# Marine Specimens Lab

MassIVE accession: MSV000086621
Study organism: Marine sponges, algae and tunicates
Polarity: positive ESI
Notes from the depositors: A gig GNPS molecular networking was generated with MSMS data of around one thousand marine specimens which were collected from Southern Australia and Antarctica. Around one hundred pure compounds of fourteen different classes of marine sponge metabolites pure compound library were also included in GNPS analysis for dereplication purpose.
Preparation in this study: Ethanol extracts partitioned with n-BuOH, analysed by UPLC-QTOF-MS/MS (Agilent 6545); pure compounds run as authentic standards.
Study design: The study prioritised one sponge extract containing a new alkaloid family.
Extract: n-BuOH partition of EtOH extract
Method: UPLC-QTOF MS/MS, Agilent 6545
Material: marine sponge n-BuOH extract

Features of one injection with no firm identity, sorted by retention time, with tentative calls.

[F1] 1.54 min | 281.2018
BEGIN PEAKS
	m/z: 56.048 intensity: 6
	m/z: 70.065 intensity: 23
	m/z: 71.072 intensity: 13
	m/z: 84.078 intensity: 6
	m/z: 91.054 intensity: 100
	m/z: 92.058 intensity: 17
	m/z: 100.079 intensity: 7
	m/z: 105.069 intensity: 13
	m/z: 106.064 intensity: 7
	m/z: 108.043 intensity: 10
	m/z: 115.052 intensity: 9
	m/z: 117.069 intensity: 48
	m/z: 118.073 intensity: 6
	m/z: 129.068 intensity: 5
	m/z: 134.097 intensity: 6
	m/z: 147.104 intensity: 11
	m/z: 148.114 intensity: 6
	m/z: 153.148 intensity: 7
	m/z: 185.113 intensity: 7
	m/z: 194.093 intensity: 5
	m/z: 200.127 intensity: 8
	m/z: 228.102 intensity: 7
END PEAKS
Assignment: Fragments with one fitting formula: 134.097 C9H12N+, 91.054 C7H7+, 70.065 C4H8N+. Candidate ion formulas, none certain: C19H25N2+, score 0.45. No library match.

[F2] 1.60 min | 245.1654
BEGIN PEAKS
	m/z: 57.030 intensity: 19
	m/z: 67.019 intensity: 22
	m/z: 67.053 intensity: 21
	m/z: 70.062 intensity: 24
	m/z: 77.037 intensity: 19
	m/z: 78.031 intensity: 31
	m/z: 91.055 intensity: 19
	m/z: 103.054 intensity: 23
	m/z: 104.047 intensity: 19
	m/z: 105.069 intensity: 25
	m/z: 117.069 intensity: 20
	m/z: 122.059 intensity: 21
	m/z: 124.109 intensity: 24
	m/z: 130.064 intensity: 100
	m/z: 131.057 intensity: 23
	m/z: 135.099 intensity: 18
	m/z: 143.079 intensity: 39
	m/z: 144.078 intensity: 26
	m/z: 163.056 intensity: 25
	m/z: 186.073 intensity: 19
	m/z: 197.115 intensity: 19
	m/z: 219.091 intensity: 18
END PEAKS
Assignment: Fragments with one fitting formula: 67.019 C4H3O+. Formula: undetermined. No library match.

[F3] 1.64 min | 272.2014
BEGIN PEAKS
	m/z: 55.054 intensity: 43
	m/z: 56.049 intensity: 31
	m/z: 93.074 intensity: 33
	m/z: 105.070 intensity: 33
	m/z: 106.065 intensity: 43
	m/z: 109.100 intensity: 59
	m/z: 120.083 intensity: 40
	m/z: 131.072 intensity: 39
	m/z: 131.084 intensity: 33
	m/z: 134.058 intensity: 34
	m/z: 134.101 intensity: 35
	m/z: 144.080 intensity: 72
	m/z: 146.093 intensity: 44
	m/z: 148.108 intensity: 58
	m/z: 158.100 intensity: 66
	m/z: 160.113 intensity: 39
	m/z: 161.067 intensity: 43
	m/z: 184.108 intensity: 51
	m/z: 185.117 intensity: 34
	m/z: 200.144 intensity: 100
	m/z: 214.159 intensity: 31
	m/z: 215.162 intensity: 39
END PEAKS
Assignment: Tentative composition C18H26NO+. Some main peaks are unassigned, so the spectrum may be mixed.

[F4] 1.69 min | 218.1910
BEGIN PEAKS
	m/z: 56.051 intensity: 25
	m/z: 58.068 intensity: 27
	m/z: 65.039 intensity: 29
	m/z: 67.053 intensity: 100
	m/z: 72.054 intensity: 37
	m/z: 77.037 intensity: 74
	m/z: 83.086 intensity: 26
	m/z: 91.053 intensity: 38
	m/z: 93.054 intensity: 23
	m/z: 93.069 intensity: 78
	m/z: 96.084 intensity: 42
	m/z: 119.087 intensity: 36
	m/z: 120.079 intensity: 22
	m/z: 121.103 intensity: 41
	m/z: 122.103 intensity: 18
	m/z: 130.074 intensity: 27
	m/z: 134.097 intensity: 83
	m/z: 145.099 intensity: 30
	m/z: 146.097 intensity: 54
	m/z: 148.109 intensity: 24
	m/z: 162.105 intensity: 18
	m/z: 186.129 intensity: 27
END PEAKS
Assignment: Fragments with one fitting formula: 146.097 C10H12N+, 83.086 C6H11+, 65.039 C5H5+. Candidate ion formulas, none certain: C15H24N+, score 0.46. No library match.

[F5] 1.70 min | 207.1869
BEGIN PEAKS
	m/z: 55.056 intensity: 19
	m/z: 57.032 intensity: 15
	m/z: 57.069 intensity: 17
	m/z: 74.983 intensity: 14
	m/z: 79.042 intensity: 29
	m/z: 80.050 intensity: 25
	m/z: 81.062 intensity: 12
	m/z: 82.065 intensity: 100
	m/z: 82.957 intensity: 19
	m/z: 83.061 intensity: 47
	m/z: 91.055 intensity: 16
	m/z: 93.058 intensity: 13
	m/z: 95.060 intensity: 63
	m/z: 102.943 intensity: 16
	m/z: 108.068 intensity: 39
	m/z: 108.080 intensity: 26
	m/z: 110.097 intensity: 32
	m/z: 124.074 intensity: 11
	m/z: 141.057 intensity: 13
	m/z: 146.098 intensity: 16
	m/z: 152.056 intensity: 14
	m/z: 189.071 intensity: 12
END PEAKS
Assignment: Tentative composition C13H23N2+. This scan alone may not settle the call. (p = 0.61).
Fragment ions: 57.069: C4H9+ (C9H14N2 lost); 80.050: C5H6N+ (C8H17N lost); 82.065: C5H8N+ (C8H15N lost); 83.061: C4H7N2+ (C9H16 lost); 91.055: C7H7+ (C6H16N2 lost); 95.060: C5H7N2+ (C8H16 lost); 108.080: C7H10N+ (C6H13N lost); 110.097: C7H12N+ (C6H11N lost)

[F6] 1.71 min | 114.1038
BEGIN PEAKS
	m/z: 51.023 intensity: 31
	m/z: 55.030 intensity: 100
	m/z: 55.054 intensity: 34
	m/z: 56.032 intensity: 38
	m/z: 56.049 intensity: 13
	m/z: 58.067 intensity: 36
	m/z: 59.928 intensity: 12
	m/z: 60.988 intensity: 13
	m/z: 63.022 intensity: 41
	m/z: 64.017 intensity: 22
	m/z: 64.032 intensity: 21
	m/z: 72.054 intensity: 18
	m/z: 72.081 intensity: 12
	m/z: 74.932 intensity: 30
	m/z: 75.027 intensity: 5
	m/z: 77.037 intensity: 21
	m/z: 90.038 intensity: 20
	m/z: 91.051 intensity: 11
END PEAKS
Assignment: Mass differences fit C3H9N to 55.030. Fragments with one fitting formula: 72.081 C4H10N+, 56.049 C3H6N+, 55.054 C4H7+, 55.030 C2H3N2+. Formula: undetermined. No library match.

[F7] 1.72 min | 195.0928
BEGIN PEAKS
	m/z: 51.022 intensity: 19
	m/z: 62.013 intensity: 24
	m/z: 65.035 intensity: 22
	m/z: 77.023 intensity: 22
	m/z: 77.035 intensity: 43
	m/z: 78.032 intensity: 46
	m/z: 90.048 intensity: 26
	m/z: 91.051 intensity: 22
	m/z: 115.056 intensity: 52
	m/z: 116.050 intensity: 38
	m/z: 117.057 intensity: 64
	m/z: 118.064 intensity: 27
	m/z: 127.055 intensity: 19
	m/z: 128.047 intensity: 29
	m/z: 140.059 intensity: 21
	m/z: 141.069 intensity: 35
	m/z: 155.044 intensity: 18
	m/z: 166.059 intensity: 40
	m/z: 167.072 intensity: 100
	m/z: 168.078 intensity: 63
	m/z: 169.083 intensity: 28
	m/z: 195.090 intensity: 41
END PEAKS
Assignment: Fragments with one fitting formula: 127.055 C10H7+, 116.050 C8H6N+. Formula: undetermined. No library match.

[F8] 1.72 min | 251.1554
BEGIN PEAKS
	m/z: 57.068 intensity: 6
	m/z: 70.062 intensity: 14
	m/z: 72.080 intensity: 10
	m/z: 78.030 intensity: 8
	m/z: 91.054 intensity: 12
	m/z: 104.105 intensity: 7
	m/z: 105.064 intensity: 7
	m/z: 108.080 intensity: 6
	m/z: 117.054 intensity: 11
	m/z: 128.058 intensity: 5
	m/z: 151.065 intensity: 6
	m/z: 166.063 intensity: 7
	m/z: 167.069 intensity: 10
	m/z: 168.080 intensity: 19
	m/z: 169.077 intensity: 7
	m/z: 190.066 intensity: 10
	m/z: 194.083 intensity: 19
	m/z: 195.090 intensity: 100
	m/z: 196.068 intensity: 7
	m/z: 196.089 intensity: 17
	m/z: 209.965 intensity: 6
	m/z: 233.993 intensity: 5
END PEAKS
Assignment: Fragments with one fitting formula: 72.080 C4H10N+, 57.068 C4H9+. Candidate ion formulas, none certain: C17H19N2+, score 0.29. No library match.
